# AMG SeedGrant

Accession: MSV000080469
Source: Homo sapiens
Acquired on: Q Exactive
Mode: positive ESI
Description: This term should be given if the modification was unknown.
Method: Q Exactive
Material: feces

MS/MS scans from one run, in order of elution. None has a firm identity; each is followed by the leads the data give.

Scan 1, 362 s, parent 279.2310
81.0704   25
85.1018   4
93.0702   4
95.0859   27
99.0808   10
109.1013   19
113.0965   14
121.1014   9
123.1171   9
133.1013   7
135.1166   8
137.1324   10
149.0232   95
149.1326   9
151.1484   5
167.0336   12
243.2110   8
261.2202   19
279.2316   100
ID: Fragments with one fitting formula: 151.1484 C11H19+, 149.1326 C11H17+, 137.1324 C10H17+, 135.1166 C10H15+, 123.1171 C9H15+, 121.1014 C9H13+, 113.0965 C7H13O+, 109.1013 C8H13+, 99.0808 C6H11O+, 95.0859 C7H11+, 81.0704 C6H9+. No formula scored well. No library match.

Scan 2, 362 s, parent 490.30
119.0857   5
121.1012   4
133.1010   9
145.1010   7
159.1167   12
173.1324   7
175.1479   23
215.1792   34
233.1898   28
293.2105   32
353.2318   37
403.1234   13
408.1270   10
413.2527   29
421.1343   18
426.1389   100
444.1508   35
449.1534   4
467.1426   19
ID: Fragments with one fitting formula: 173.1324 C13H17+, 159.1167 C12H15+, 145.1010 C11H13+. No formula scored well. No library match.

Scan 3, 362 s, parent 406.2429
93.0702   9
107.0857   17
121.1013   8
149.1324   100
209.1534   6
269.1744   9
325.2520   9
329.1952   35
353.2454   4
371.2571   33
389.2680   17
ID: Fragments with one fitting formula: 149.1324 C11H17+, 121.1013 C9H13+, 107.0857 C8H11+, 93.0702 C7H9+. No formula scored well. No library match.

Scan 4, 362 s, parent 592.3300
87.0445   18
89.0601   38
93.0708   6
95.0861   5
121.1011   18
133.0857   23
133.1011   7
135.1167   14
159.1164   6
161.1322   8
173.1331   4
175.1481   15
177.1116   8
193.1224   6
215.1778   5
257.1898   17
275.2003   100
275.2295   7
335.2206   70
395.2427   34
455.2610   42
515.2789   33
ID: Fragments with one fitting formula: 161.1322 C12H17+, 159.1164 C12H15+, 135.1167 C10H15+, 121.1011 C9H13+, 89.0601 C4H9O2+, 87.0445 C4H7O2+. Often a marker: 89.0601 (polyethylene glycol unit); isomers are possible. No formula scored well. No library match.

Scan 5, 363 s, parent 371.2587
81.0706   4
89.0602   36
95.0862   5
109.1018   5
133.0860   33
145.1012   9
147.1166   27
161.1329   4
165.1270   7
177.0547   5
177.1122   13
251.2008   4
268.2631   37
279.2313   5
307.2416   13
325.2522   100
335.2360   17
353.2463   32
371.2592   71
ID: Fragments with one fitting formula: 147.1166 C11H15+, 145.1012 C11H13+, 95.0862 C7H11+, 89.0602 C4H9O2+. Often a marker: 89.0602 (polyethylene glycol unit); isomers are possible. No formula scored well. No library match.

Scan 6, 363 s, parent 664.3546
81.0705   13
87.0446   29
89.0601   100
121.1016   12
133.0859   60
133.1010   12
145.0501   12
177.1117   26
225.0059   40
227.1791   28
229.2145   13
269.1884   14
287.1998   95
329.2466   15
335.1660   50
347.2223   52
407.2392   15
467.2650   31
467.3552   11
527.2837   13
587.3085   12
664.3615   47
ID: Fragments with one fitting formula: 121.1016 C9H13+, 89.0601 C4H9O2+, 87.0446 C4H7O2+, 81.0705 C6H9+. Often a marker: 89.0601 (polyethylene glycol unit); isomers are possible. No formula scored well. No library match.

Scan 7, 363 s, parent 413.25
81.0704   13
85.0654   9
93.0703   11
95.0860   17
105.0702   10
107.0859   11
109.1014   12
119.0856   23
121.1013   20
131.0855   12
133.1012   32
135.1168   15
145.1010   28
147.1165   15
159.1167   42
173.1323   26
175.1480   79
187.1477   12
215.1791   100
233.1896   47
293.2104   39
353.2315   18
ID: Fragments with one fitting formula: 173.1323 C13H17+, 159.1167 C12H15+, 147.1165 C11H15+, 145.1010 C11H13+, 135.1168 C10H15+, 131.0855 C10H11+, 121.1013 C9H13+, 119.0856 C9H11+, 109.1014 C8H13+, 107.0859 C8H11+, 105.0702 C8H9+, 95.0860 C7H11+, 93.0703 C7H9+, 85.0654 C5H9O+, 81.0704 C6H9+. No formula scored well. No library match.

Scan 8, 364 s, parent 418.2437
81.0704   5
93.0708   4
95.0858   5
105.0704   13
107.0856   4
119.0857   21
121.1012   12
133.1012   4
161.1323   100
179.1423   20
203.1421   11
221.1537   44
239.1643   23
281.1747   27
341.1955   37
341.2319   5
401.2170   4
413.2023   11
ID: Fragments with one fitting formula: 161.1323 C12H17+, 121.1012 C9H13+, 119.0857 C9H11+, 105.0704 C8H9+, 95.0858 C7H11+. No formula scored well. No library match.
